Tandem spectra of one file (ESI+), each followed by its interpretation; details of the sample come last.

{"id": 1, "pepmass": 662.4028, "z": "1+", "mz": [86.0966, 184.0733, 185.0775, 662.4021], "I": [3, 100, 2, 5], "annotation": ["", "C5H15NO4P+", "", "C33H61NO10P+ precursor"]}
Annotation: Ion C33H61NO10P+, likely [M+H]+ of C33H60NO10P; structure open. Likely class: Glycerophospholipids. This scan alone may not settle the call. (p = 0.83). Retention time: 2.8 min. Energy setting: 30.

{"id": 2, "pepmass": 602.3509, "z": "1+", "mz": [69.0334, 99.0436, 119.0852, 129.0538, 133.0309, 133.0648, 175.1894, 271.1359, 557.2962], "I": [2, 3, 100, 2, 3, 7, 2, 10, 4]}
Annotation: Formula candidates: C34H52NO6S+ 0.80. If C34H52NO6S+: main product ions: 271.1359 C14H23O3S+, 133.0648 C9H9O+, 119.0852 C9H11+. Retention time: 2.8 min. Energy setting: 30.

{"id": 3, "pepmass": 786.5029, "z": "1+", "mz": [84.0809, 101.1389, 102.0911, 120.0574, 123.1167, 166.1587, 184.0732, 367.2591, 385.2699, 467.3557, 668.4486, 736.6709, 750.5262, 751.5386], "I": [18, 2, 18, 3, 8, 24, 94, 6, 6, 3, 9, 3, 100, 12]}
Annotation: Mass differences fit HCl to 750.5262. Small ions: 166.1587 C11H20N+, 123.1167 C9H15+, 102.0911 C5H12NO+, 84.0809 C5H10N+. Often a marker: 84.0809 (lysine or pipecolate immonium); isomers are possible. Retention time: 2.8 min. Energy setting: 30.

{"id": 4, "pepmass": 866.5170, "z": "1+", "mz": [184.0428, 184.0732, 185.0771], "I": [2, 100, 3], "annotation": ["", "C5H15NO4P+", ""]}
Annotation: Ion formula probably C46H77NO12P+. (p = 0.62). Retention time: 2.8 min. Energy setting: 30.
Possible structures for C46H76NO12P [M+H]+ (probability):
CCC=CCC(O)C=CC=CC=CC=CC(O)C(O)CCCC(=O)OCC(COP(=O)([O-])OCC[N+](C)(C)C)OC(=O)CCCCCCCCc1oc(CCC)c(C)c1C: 0.22
CCC=CCC(O)C=CC=CC=CC=CC(O)C(O)CCCC(=O)OC(COC(=O)CCCCCCCCc1oc(CCC)c(C)c1C)COP(=O)([O-])OCC[N+](C)(C)C: 0.20
other: 0.58

{"id": 5, "pepmass": 316.1754, "mz": [69.9378, 102.0915, 108.8451, 111.0439, 123.1161], "I": [49, 100, 49, 87, 64], "annotation": ["", "C5H12NO+", "", "C6H7O2+", "C9H15+"]}
Annotation: Ion formula probably C15H26NO6+. (p = 0.63) The spectrum may be mixed. Retention time: 2.8 min. Energy setting: 30.

{"id": 6, "pepmass": 412.3421, "z": "1+", "mz": [59.0862, 85.0285, 88.1121, 98.9590, 104.0078, 412.3433], "I": [39, 77, 100, 42, 35, 81], "annotation": ["C4H11+", "C4H5O2+", "C5H14N+", "", "", "C24H46NO4+ precursor"]}
Annotation: Ion formula probably C24H46NO4+. (p = 0.72) The spectrum may be mixed. Retention time: 2.8 min. Energy setting: 30.

{"id": 7, "pepmass": 322.2740, "mz": [55.9925, 62.0599, 81.0696, 95.0854, 107.0852, 143.0797, 186.0276, 265.3032, 277.8806, 322.2775], "I": [14, 100, 15, 15, 22, 15, 13, 13, 15, 16], "annotation": ["", "C2H8NO+", "C6H9+", "C7H11+", "C8H11+", "", "", "", "", ""]}
Annotation: A weak lead: NAE 18:3, C20H35NO2, [M+H]+. (p = 0.53) The spectrum may be mixed. Retention time: 2.8 min. Energy setting: 30.

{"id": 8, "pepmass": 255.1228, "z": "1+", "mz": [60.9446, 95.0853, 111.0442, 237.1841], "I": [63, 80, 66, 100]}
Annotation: The ion is C13H19O5+. This scan alone may not settle the call. Some main peaks are unassigned, so the spectrum may be mixed. The spectrum may be mixed. Retention time: 2.8 min. Energy setting: 30.

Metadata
Sample origin: Caenorhabditis elegans
Instrument: Thermo Orbitrap ID-X Tribrid
Study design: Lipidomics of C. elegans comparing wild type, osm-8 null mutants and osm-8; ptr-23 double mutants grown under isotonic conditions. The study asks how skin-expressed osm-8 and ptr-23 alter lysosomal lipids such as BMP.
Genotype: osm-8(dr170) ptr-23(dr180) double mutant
Medium: NGM plates with OP50, 51 mM NaCl
Material: whole worms (day 1 adults)
Time: day 1 adult
Method: positive mode lipidomics, C18
Data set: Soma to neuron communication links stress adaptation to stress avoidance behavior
